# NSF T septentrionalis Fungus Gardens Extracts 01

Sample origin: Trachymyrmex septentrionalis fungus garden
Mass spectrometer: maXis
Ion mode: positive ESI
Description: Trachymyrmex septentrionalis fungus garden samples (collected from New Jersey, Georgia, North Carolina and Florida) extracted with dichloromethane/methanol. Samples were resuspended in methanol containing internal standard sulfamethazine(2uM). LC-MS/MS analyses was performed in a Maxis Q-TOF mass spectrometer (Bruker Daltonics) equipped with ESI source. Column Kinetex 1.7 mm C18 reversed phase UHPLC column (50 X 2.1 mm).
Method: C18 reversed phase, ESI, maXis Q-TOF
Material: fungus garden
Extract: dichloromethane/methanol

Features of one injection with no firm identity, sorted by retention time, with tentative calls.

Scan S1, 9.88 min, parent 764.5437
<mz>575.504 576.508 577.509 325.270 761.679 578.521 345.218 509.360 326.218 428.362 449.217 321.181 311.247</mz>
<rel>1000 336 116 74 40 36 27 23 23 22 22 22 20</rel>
<ion>"C37H67O4+" "" "" "" "" "" "" "" "" "" "" "" ""</ion>
Assignment: Best ion formula, uncertain: C40H79NO10P+. Likely class: Glycerophospholipids.

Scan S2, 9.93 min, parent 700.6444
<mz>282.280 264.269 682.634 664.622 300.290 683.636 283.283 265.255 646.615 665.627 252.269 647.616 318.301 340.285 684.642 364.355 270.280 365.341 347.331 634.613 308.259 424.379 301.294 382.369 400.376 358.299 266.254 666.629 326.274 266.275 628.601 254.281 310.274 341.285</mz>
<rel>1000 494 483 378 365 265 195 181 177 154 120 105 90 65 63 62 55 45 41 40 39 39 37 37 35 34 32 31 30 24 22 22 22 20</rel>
<ion>"C18H36NO+" "C18H34N+" "C42H84NO5+ loss of H2O" "C42H82NO4+ loss of 2 H2O" "C18H38NO2+" "" "" "" "C42H80NO3+ loss of 3 H2O" "" "C17H34N+" "" "C18H40NO3+" "C20H38NO3+" "" "C24H46NO+" "C17H36NO+" "C24H45O2+" "C24H43O+" "" "" "" "" "" "" "" "" "" "" "" "" "" "" ""</ion>
Assignment: Ion C42H86NO6+, likely [M+H]+ of C42H85NO6; structure open. Likely class: Sphingolipids.

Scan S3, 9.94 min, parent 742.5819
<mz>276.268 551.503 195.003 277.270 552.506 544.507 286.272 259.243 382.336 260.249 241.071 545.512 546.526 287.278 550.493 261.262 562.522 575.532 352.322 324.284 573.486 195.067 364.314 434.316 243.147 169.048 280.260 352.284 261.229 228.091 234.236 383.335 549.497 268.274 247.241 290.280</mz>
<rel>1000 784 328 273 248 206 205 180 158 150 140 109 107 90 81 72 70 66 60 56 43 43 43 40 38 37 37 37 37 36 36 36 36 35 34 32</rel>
<ion>"C19H34N+" "C35H67O4+" "" "" "" "C36H66NO2+" "" "C19H31+" "" "C19H32+•" "C11H13O6+" "C33H69O5+" "C36H68NO2+" "" "" "" "C36H68NO3+" "" "C22H42NO2+" "" "" "" "" "" "" "" "" "" "" "" "" "" "" "" "" ""</ion>
Assignment: Probably HexCer 36:2;O3, C42H79NO9, as [M+H]+.

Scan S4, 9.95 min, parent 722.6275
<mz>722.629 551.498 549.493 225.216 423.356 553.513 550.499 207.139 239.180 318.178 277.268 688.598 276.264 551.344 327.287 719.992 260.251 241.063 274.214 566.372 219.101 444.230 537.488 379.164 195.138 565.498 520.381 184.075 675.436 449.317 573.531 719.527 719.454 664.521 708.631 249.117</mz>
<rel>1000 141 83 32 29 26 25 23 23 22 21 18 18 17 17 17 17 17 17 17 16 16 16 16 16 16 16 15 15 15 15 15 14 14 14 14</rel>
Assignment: Composition C42H85NNaO6+; not identified further. Another ion of the same compound would help confirm this.

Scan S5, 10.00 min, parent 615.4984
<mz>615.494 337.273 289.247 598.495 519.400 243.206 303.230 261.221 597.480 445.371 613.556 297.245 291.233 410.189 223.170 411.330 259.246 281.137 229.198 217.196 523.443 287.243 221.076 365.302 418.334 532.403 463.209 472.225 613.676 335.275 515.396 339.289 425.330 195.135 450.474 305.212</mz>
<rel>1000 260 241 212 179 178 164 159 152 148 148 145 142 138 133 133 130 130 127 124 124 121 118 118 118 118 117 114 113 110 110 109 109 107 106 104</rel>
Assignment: Composition C39H67O5+; not identified further. This scan alone may not settle the call.

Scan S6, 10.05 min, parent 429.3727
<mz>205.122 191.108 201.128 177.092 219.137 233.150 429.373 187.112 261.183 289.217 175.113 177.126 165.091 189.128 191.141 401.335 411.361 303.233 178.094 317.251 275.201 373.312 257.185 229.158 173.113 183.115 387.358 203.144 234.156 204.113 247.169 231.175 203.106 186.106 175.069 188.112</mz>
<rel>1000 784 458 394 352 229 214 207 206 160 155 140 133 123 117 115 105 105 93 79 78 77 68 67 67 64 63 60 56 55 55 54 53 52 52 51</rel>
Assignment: Composition C29H49O2+; not identified further.

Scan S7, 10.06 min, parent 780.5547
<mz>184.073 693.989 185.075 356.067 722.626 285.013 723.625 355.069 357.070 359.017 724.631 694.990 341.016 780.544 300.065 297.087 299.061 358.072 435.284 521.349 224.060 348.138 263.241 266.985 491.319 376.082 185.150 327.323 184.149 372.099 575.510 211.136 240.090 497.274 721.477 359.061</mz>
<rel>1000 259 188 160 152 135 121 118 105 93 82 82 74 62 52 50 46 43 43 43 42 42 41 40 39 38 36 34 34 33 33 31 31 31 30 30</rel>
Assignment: Probably PC 36:5, C44H78NO8P, as [M+H]+.

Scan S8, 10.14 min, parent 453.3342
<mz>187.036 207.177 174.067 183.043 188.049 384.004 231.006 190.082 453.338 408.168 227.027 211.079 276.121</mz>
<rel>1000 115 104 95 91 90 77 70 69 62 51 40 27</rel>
<ion>"C9H8NaO3+" "" "C11H10O2+•" "" "" "" "" "" "C28H46NaO3+ precursor" "" "" "" ""</ion>
Assignment: Best ion formula, uncertain: C28H46NaO3+. Another ion of the same compound would help confirm this.
